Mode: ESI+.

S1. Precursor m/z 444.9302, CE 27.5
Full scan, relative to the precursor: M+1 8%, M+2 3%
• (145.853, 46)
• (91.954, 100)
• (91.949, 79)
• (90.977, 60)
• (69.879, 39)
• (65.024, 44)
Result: Reads as inorganic or metal-containing ion. (p = 0.80). RT = 27.3 min

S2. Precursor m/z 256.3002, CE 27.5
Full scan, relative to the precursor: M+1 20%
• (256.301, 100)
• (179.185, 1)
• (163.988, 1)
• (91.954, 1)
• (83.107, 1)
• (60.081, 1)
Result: The ion is C17H38N+. RT = 27.5 min

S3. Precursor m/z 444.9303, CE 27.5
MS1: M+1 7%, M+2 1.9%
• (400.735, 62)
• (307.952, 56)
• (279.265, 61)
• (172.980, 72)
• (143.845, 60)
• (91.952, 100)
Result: Reads as inorganic or metal-containing ion. (p = 0.65). RT = 27.7 min

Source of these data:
Acquired on: Thermo Q Exactive Orbitrap
Run type: pooled QC
Sample: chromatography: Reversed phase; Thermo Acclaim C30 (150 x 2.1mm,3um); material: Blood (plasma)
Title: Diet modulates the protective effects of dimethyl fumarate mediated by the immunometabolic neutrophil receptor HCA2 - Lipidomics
